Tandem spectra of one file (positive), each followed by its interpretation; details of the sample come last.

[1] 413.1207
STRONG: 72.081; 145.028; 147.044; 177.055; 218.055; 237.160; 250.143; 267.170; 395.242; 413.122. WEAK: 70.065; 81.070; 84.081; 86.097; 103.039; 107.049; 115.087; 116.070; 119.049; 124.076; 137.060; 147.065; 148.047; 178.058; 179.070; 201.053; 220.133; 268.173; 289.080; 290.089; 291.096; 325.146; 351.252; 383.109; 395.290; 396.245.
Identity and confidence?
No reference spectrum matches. Formula: undetermined. Precursor loses CH2O to 383.109. By mass alone: 116.070 C5H10NO2+, 103.039 C4H7O3+, 86.097 C5H12N+, 84.081 C5H10N+, 81.070 C6H9+, 72.081 C4H10N+, 70.065 C4H8N+. RT = 3.0 min

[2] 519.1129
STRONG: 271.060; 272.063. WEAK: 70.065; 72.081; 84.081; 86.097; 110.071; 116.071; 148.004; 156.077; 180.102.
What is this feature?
[M+H]+ of C24H22O13; a weak lead is O=C(O)CC(=O)OCC1OC(Oc2cc(O)c3c(=O)cc(-c4ccc(O)cc4)oc3c2)C(O)C(O)C1O or something close to it. RT = 2.9 min.
Annotated peaks: 271.060 C15H11O5+
Candidates, with the chance of each: Pelargonidin 3-O-(6-O-malonyl-glucoside), O=C(O)CC(=O)OCC1OC(Oc2cc3c(O)cc(O)cc3[o+]c2-c2ccc(O)cc2)C(O)C(O)C1O as [M]+, p=0.10; O=C(O)CC(=O)OCC1OC(Oc2cc(O)c3c(=O)cc(-c4ccc(O)cc4)oc3c2)C(O)C(O)C1O as [M+H]+, p=0.03; other, p=0.87

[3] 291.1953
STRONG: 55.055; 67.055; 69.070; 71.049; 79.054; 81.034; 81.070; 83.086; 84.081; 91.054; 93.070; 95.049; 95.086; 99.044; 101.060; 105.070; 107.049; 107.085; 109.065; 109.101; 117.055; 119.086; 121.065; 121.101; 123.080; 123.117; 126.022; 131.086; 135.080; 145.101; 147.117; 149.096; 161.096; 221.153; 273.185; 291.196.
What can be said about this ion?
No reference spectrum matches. Formula: undetermined. Precursor loses H2O to 273.185. By mass alone: 147.117 C11H15+, 145.101 C11H13+, 131.086 C10H11+, 123.117 C9H15+, 121.101 C9H13+, 119.086 C9H11+, 117.055 C5H9O3+, 109.101 C8H13+, 107.085 C8H11+, 105.070 C8H9+, 95.086 C7H11+, 93.070 C7H9+, 91.054 C7H7+, 84.081 C5H10N+, 83.086 C6H11+, 81.070 C6H9+, 79.054 C6H7+, 69.070 C5H9+, 67.055 C5H7+, 55.055 C4H7+. Commonly read as 91.054 (benzyl or tropylium), 84.081 (lysine or pipecolate immonium), though other structures fit. RT = 2.9 min

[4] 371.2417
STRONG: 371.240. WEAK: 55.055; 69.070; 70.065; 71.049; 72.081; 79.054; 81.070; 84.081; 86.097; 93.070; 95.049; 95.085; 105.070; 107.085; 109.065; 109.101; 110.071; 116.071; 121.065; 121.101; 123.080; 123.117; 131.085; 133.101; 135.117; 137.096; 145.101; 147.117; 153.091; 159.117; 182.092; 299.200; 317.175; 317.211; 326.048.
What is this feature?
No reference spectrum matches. Formula: undetermined. Precursor loses 3 H2O to 317.211. By mass alone: 159.117 C12H15+, 147.117 C11H15+, 145.101 C11H13+, 135.117 C10H15+, 133.101 C10H13+, 131.085 C10H11+, 123.117 C9H15+, 121.101 C9H13+, 116.071 C5H10NO2+, 109.101 C8H13+, 107.085 C8H11+, 105.070 C8H9+, 95.085 C7H11+, 93.070 C7H9+, 86.097 C5H12N+, 84.081 C5H10N+, 81.070 C6H9+, 79.054 C6H7+, 72.081 C4H10N+, 70.065 C4H8N+, 69.070 C5H9+, 55.055 C4H7+. Commonly read as 86.097 (leucine or isoleucine immonium), 84.081 (lysine or pipecolate immonium), 70.065 (proline immonium), though other structures fit. RT = 2.9 min

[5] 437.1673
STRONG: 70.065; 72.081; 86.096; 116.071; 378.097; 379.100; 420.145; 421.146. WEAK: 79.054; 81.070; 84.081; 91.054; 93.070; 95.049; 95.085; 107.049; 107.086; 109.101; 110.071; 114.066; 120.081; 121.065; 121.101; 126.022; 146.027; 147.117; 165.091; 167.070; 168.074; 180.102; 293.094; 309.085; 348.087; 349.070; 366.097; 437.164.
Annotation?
Tentative composition C24H25N2O6+. A better scan would help confirm this. RT = 2.9 min.
Annotated peaks: 70.065 C4H8N+; 72.081 C4H10N+; 84.081 C5H10N+; 86.096 C5H12N+; 107.049 C7H7O+; 116.071 C5H10NO2+; 120.081 C8H10N+; 121.065 C8H9O+; 167.070 C9H11O3+; 349.070 C20H13O6+ (loss of C4H12N2); 366.097 C20H16NO6+ (loss of C4H9N); 378.097 C21H16NO6+ (loss of C3H9N); 420.145 C24H22NO6+ (loss of NH3)

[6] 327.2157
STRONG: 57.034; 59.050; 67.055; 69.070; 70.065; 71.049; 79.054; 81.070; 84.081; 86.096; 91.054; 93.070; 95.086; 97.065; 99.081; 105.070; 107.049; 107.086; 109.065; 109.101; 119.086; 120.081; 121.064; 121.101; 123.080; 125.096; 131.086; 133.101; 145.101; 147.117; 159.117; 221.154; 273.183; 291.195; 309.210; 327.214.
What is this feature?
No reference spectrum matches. Formula: undetermined. Precursor loses 2 H2O to 291.195, 3 H2O to 273.183. By mass alone: 159.117 C12H15+, 147.117 C11H15+, 145.101 C11H13+, 133.101 C10H13+, 131.086 C10H11+, 121.101 C9H13+, 120.081 C8H10N+, 119.086 C9H11+, 109.101 C8H13+, 107.086 C8H11+, 105.070 C8H9+, 95.086 C7H11+, 93.070 C7H9+, 91.054 C7H7+, 86.096 C5H12N+, 84.081 C5H10N+, 81.070 C6H9+, 79.054 C6H7+, 70.065 C4H8N+, 69.070 C5H9+, 67.055 C5H7+, 59.050 C3H7O+, 57.034 C3H5O+. Commonly read as 120.081 (phenylalanine immonium), 91.054 (benzyl or tropylium), 86.096 (leucine or isoleucine immonium), though other structures fit. RT = 2.9 min

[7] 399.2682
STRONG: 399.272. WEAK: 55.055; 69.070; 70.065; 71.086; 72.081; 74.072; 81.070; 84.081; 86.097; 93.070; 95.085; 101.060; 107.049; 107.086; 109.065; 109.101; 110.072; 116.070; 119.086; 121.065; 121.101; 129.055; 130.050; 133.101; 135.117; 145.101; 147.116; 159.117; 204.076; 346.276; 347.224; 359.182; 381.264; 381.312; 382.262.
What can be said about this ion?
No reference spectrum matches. Formula: undetermined. By mass alone: 159.117 C12H15+, 147.116 C11H15+, 145.101 C11H13+, 135.117 C10H15+, 133.101 C10H13+, 130.050 C5H8NO3+, 121.101 C9H13+, 119.086 C9H11+, 116.070 C5H10NO2+, 109.101 C8H13+, 107.086 C8H11+, 95.085 C7H11+, 93.070 C7H9+, 86.097 C5H12N+, 84.081 C5H10N+, 81.070 C6H9+, 74.072 C2H8N3+, 72.081 C4H10N+, 71.086 C5H11+, 70.065 C4H8N+, 69.070 C5H9+, 55.055 C4H7+. Commonly read as 86.097 (leucine or isoleucine immonium), 84.081 (lysine or pipecolate immonium), 70.065 (proline immonium), though other structures fit. RT = 2.9 min

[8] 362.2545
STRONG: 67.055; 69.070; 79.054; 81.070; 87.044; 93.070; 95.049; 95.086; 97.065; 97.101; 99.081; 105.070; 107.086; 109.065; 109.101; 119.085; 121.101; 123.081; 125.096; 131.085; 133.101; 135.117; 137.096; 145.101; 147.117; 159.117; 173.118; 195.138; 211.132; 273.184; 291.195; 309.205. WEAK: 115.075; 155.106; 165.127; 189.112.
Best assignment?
[M+NH4]+ of C18H32O6; a weak lead is delta14-9-PhytoF, CCC(O)C=CC(O)C1CC(O)C(CCCCCCCC(=O)O)O1 or something close to it. RT = 2.9 min.
Annotated peaks: 67.055 C5H7+; 69.070 C5H9+; 79.054 C6H7+; 81.070 C6H9+; 87.044 C4H7O2+; 93.070 C7H9+; 95.049 C6H7O+; 95.086 C7H11+; 97.065 C6H9O+; 97.101 C7H13+; 99.081 C6H11O+; 105.070 C8H9+; 107.086 C8H11+; 109.065 C7H9O+; 109.101 C8H13+; 115.075 C6H11O2+; 119.085 C9H11+; 121.101 C9H13+; 123.081 C8H11O+; 125.096 C8H13O+; 131.085 C10H11+; 133.101 C10H13+; 135.117 C10H15+; 137.096 C9H13O+; 145.101 C11H13+; 147.117 C11H15+; 155.106 C9H15O2+; 159.117 C12H15+; 165.127 C11H17O+ (loss of C7H19NO5); 173.118 C9H17O3+ (loss of C9H19NO3); 189.112 C9H17O4+ (loss of C9H19NO2); 195.138 C12H19O2+ (loss of C6H17NO4); 273.184 C18H25O2+ (loss of H11NO4); 291.195 C18H27O3+ (loss of H9NO3); 309.205 C18H29O4+ (loss of 2 H2O + NH3)
Candidates for C18H32O6 [M+NH4]+, with the chance of each: delta14-10-PhytoF, CCC(O)C=CC1OC(C(O)CCCCCCCC(=O)O)CC1O, p=0.13; delta14-9-PhytoF, CCC(O)C=CC(O)C1CC(O)C(CCCCCCCC(=O)O)O1, p=0.09; delta10-13-PhytoF, CCC1OC(C(O)C=CC(O)CCCCCCCC(=O)O)CC1O, p=0.04; FA 18:2+4O, CCC(O)C1CC(O)C(C=CC(O)CCCCCCCC(=O)O)O1, p=0.04; other, p=0.70

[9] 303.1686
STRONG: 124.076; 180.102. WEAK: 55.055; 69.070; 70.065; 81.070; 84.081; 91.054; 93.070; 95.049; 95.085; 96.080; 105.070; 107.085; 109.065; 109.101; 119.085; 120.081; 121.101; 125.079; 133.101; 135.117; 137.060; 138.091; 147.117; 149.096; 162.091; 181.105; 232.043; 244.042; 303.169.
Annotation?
Tentative composition C17H23N2O3+. May be an in-source fragment. RT = 3.0 min.
Annotated peaks: 124.076 C7H10NO+ (loss of C10H13NO2); 180.102 C10H14NO2+ (loss of C7H9NO); 303.169 C17H23N2O3+ (precursor)

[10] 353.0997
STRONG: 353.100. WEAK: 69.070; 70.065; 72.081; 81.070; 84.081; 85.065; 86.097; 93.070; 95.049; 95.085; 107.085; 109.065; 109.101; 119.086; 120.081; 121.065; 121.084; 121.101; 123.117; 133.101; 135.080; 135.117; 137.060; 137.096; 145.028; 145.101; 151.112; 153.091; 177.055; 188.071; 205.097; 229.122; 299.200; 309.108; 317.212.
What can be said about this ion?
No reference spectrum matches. Formula: undetermined. By mass alone: 145.101 C11H13+, 135.117 C10H15+, 133.101 C10H13+, 123.117 C9H15+, 121.101 C9H13+, 120.081 C8H10N+, 119.086 C9H11+, 109.101 C8H13+, 107.085 C8H11+, 95.085 C7H11+, 93.070 C7H9+, 86.097 C5H12N+, 84.081 C5H10N+, 81.070 C6H9+, 72.081 C4H10N+, 70.065 C4H8N+, 69.070 C5H9+. Commonly read as 120.081 (phenylalanine immonium), 86.097 (leucine or isoleucine immonium), 84.081 (lysine or pipecolate immonium), though other structures fit. RT = 2.9 min

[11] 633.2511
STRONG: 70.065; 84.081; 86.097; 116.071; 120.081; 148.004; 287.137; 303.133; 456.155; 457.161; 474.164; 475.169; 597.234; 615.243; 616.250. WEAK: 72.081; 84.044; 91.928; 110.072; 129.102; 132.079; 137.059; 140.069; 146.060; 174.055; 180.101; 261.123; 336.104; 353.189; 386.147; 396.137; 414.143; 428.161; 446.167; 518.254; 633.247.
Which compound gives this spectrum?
Ion C33H37N4O9+, likely [M+H]+ of C33H36N4O9; structure open. RT = 2.9 min.
Annotated peaks: 70.065 C4H8N+; 72.081 C4H10N+; 84.044 C4H6NO+; 84.081 C5H10N+; 86.097 C5H12N+; 110.072 C5H8N3+; 116.071 C5H10NO2+; 120.081 C8H10N+; 129.102 C6H13N2O+; 137.059 C8H9O2+; 146.060 C9H8NO+; 174.055 C10H8NO2+; 180.101 C10H14NO2+; 261.123 C14H17N2O3+; 303.133 C16H19N2O4+; 414.143 C24H20N3O4+; 428.161 C25H22N3O4+; 456.155 C26H22N3O5+ (loss of C7H15NO4); 474.164 C26H24N3O6+ (loss of C7H13NO3); 518.254 C31H36NO6+ (loss of C2HN3O3); 597.234 C33H33N4O7+ (loss of 2 H2O); 615.243 C33H35N4O8+ (loss of H2O); 616.250 C33H36N4O8+•

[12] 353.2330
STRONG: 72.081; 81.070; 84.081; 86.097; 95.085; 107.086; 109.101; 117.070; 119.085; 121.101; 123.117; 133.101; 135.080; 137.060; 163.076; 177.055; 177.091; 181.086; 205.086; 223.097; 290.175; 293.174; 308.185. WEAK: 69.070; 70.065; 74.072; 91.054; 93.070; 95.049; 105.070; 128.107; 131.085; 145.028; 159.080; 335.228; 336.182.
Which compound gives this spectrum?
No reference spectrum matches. Formula: undetermined. By mass alone: 133.101 C10H13+, 131.085 C10H11+, 123.117 C9H15+, 121.101 C9H13+, 119.085 C9H11+, 117.070 C9H9+, 109.101 C8H13+, 107.086 C8H11+, 105.070 C8H9+, 95.085 C7H11+, 93.070 C7H9+, 91.054 C7H7+, 86.097 C5H12N+, 84.081 C5H10N+, 81.070 C6H9+, 74.072 C2H8N3+, 72.081 C4H10N+, 70.065 C4H8N+, 69.070 C5H9+. Commonly read as 86.097 (leucine or isoleucine immonium), 84.081 (lysine or pipecolate immonium), though other structures fit. RT = 3.0 min

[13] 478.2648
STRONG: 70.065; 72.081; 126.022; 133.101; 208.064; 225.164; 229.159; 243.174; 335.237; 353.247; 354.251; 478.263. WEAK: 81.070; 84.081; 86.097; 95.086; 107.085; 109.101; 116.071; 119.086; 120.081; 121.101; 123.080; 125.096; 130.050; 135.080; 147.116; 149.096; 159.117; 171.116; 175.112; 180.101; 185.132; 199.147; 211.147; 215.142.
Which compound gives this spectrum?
Ion C26H40NO5S+, likely [M+H-2H2O]+ of C26H43NO7S; structure open. RT = 2.9 min.
Annotated peaks: 70.065 C4H8N+; 72.081 C4H10N+; 81.070 C6H9+; 84.081 C5H10N+; 86.097 C5H12N+; 95.086 C7H11+; 107.085 C8H11+; 109.101 C8H13+; 116.071 C5H10NO2+; 119.086 C9H11+; 120.081 C8H10N+; 121.101 C9H13+; 123.080 C8H11O+; 125.096 C8H13O+; 126.022 C2H8NO3S+; 130.050 C5H8NO3+; 133.101 C10H13+; 135.080 C9H11O+; 147.116 C11H15+; 149.096 C10H13O+; 159.117 C12H15+; 171.116 C13H15+; 175.112 C12H15O+; 180.101 C10H14NO2+; 185.132 C14H17+; 199.147 C15H19+; 208.064 C7H14NO4S+; 211.147 C16H19+; 215.142 C15H19O+; 225.164 C17H21+; 229.159 C16H21O+; 243.174 C17H23O+; 335.237 C24H31O+ (loss of C2H9NO4S); 353.247 C24H33O2+ (loss of C2H7NO3S); 478.263 C26H40NO5S+ (precursor)
Candidates, with the chance of each: CC(CCC(=O)NCCS(=O)(=O)O)C1CCC2C3C=CC4CC(=O)CCC4(C)C3CC(O)C12C as [M+H-H2O]+ (in silico), p=0.07; CC(CCC(=O)NCCS(=O)(=O)O)C1CCC2=C3CCC4CC(=O)CCC4(C)C3C=CC21C as [M+H]+ (in silico), p=0.04; other, p=0.89

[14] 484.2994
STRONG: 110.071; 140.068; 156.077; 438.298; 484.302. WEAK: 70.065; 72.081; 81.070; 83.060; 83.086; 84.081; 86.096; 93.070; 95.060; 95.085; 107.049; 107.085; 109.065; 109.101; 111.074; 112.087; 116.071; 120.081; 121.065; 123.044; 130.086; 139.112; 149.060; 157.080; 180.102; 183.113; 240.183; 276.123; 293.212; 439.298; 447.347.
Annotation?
Ion C24H42N3O7+, likely [M+H]+ of C24H41N3O7; structure open. A better scan would help confirm this. RT = 2.9 min.
Annotated peaks: 70.065 C4H8N+; 72.081 C4H10N+; 81.070 C6H9+; 84.081 C5H10N+; 86.096 C5H12N+; 93.070 C7H9+; 95.060 C5H7N2+; 95.085 C7H11+; 107.049 C7H7O+; 109.101 C8H13+; 110.071 C5H8N3+; 112.087 C5H10N3+; 116.071 C5H10NO2+; 120.081 C8H10N+; 121.065 C8H9O+; 123.044 C7H7O2+; 130.086 C6H12NO2+; 149.060 C9H9O2+; 156.077 C6H10N3O2+; 293.212 C18H29O3+ (loss of C6H13N3O4); 438.298 C23H40N3O5+ (loss of CH2O2); 484.302 C24H42N3O7+ (precursor)

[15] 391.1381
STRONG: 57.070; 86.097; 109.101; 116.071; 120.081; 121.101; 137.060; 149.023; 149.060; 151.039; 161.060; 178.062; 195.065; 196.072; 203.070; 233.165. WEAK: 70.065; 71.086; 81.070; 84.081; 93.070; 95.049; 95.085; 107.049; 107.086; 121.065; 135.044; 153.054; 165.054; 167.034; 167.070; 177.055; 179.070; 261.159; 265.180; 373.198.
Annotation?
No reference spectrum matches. Formula: undetermined. By mass alone: 121.101 C9H13+, 120.081 C8H10N+, 116.071 C5H10NO2+, 109.101 C8H13+, 107.086 C8H11+, 95.085 C7H11+, 93.070 C7H9+, 86.097 C5H12N+, 84.081 C5H10N+, 81.070 C6H9+, 71.086 C5H11+, 70.065 C4H8N+, 57.070 C4H9+. Commonly read as 120.081 (phenylalanine immonium), 86.097 (leucine or isoleucine immonium), though other structures fit. RT = 3.0 min

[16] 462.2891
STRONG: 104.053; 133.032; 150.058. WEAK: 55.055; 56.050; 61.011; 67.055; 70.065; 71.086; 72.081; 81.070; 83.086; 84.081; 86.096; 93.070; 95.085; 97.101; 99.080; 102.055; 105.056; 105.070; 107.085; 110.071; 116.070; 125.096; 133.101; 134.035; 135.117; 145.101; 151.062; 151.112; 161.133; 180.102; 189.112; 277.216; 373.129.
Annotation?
Tentative composition C23H44NO6S+. RT = 3.0 min.
Annotated peaks: 56.050 C3H6N+; 97.101 C7H13+; 102.055 C4H8NO2+; 104.053 C4H10NS+; 125.096 C8H13O+; 133.032 C5H9O2S+; 150.058 C5H12NO2S+; 180.102 C10H14NO2+; 189.112 C9H17O4+

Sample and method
Organism: Mus musculus
Mass spectrometer: Q Exactive
Preparation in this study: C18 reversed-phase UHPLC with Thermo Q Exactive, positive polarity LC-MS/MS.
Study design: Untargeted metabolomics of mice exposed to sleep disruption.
Strain: C57BL/6N
Treatment: sleep disruption (group not specified)
Method: C18 reversed-phase UHPLC, positive mode, Q Exactive
Title: ONR MouseStudy
Keywords: Sleep disruption
